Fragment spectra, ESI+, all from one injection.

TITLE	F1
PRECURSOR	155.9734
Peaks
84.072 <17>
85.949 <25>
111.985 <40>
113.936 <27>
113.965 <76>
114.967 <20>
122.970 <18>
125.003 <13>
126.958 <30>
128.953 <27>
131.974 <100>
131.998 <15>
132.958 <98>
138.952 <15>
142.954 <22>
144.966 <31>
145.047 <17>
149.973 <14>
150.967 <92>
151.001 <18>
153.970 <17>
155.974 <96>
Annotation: Likely iron adduct ion: FeC4H6NO2+. This scan alone may not settle the call. Retention time: 14.9 min.

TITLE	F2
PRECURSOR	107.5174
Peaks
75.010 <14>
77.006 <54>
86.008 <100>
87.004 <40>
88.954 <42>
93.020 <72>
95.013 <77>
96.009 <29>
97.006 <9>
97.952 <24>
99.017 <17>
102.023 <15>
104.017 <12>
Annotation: No confident match or formula. Retention time: 14.9 min.

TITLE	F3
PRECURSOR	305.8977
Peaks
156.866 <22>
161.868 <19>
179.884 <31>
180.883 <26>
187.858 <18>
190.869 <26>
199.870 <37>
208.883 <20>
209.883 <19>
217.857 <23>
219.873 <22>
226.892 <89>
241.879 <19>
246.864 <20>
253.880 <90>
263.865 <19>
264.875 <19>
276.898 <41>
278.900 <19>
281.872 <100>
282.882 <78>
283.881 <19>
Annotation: Reads as inorganic or metal-containing ion. This scan alone may not settle the call. Retention time: 14.9 min.

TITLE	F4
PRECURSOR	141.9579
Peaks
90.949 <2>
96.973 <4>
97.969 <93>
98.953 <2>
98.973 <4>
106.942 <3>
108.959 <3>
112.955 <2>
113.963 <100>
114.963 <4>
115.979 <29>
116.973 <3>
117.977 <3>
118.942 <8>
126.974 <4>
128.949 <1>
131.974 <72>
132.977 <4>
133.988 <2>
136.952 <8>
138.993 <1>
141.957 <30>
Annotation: Reads as inorganic or metal-containing ion. Retention time: 14.8 min.

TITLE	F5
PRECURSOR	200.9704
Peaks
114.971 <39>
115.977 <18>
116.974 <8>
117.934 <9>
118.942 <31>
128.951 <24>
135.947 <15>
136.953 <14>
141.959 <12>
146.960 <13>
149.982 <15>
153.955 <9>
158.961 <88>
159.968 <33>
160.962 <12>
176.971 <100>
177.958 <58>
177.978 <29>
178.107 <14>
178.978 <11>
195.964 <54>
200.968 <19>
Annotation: Reads as inorganic or metal-containing ion. Retention time: 14.9 min.

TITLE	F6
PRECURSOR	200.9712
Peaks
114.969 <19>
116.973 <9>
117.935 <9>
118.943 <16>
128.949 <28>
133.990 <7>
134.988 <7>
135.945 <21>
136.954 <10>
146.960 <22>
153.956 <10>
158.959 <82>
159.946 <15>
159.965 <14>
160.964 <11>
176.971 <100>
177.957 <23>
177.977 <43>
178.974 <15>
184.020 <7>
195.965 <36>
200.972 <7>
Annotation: Reads as inorganic or metal-containing ion. Retention time: 14.9 min.

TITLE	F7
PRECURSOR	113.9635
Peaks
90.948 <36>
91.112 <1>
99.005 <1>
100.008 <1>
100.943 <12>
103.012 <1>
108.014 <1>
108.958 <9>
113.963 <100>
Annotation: Likely iron adduct ion: FeC2H4NO+. Retention time: 14.8 min.

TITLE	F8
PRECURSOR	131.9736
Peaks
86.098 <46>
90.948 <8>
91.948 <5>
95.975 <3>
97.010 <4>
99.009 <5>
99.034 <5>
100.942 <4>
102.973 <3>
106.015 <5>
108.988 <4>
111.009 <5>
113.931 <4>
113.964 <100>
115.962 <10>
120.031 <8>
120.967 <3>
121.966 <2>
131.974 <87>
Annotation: Reads as inorganic or metal-containing ion. Retention time: 14.8 min.

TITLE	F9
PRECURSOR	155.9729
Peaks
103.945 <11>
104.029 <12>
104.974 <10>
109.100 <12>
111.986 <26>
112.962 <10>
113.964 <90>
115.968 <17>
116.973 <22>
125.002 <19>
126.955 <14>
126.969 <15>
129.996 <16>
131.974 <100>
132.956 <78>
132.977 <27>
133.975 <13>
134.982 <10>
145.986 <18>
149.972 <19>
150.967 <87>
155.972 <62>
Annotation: Likely iron adduct ion: FeC4H6NO2+. This scan alone may not settle the call. Retention time: 14.9 min.

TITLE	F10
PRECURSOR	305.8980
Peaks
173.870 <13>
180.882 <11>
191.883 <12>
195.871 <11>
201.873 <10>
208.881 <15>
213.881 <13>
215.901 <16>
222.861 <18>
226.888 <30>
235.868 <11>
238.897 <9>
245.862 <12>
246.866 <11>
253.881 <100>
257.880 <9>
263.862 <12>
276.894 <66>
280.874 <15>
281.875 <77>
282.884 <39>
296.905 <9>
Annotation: Reads as inorganic or metal-containing ion. This scan alone may not settle the call. Retention time: 14.9 min.

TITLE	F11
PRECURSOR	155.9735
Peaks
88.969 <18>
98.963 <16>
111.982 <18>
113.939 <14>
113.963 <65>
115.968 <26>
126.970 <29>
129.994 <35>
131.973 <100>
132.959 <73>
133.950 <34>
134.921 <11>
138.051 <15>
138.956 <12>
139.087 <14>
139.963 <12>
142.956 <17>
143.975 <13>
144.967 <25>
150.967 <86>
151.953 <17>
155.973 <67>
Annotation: Reads as inorganic or metal-containing ion. Retention time: 14.9 min.

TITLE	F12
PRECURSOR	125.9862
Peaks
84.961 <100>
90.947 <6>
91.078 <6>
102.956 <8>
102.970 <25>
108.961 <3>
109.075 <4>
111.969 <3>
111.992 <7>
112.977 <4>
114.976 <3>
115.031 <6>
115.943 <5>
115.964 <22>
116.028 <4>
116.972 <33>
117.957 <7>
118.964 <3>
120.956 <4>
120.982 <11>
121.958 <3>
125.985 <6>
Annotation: Reads as inorganic or metal-containing ion. Retention time: 14.9 min.

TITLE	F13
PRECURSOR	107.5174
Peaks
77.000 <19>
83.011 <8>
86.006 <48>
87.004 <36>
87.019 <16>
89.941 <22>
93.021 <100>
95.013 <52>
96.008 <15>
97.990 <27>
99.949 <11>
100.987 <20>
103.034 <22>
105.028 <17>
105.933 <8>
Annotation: No annotation. Retention time: 14.9 min.

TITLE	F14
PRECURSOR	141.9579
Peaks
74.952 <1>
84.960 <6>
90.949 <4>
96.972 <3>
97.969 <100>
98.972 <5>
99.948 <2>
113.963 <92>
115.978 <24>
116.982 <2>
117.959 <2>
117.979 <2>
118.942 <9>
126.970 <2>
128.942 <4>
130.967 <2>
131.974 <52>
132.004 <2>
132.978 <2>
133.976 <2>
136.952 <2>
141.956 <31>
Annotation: Reads as inorganic or metal-containing ion. Retention time: 14.8 min.

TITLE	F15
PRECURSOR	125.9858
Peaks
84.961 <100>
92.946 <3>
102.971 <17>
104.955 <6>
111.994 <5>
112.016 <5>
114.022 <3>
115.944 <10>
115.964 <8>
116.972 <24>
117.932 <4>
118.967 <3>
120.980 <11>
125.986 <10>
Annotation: Reads as inorganic or metal-containing ion. Retention time: 14.9 min.

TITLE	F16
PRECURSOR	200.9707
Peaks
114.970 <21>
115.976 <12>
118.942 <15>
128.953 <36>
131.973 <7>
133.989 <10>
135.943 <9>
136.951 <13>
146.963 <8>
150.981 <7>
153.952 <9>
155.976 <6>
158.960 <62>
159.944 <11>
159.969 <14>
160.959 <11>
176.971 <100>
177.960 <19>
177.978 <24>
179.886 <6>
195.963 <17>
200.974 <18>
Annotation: Reads as inorganic or metal-containing ion. Retention time: 14.9 min.

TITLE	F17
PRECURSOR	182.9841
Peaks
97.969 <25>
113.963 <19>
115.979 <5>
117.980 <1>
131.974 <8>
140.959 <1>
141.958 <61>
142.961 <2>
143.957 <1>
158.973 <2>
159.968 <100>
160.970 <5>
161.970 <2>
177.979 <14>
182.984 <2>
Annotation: Reads as inorganic or metal-containing ion. Retention time: 14.8 min.

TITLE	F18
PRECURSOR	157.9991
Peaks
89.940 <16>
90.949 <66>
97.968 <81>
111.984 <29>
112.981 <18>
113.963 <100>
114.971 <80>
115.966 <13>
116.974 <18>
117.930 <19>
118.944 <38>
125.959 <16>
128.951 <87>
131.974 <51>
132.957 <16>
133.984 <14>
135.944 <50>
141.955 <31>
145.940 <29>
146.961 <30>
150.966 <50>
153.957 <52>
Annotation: Reads as inorganic or metal-containing ion. This scan alone may not settle the call. Retention time: 15.0 min.

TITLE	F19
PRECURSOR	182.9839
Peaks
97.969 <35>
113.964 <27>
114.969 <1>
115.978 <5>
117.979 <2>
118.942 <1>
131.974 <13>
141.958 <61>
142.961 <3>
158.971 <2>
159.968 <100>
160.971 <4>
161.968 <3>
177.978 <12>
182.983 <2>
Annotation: Reads as inorganic or metal-containing ion. Retention time: 14.8 min.

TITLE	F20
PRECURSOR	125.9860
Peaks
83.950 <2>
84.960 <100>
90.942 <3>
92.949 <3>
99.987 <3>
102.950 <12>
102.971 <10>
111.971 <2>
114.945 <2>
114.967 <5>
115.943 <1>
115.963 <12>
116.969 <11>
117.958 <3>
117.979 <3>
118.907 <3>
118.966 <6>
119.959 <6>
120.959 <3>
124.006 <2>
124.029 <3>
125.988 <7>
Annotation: Reads as inorganic or metal-containing ion. Retention time: 14.9 min.

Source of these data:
Organism or sample type: Mus musculus
Instrument: maXis
Study design: Fecal metabolomics of mice on high-fat or normal chow diet across NAFLD, NASH and HCC models, including knockouts of immune genes (Iga, Cd8a, Rag1) and antibiotic treatment. The design compares immune-deficient mice with wild-type controls and diets.
Extract: ethanol-water (9:1)
Treatment: normal chow diet
Method: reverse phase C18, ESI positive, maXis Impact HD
Strain: C57Bl/6
Material: feces
Health: no IgA
Antibiotics: none
Time: 2 months
Genotype: Iga knockout
Study: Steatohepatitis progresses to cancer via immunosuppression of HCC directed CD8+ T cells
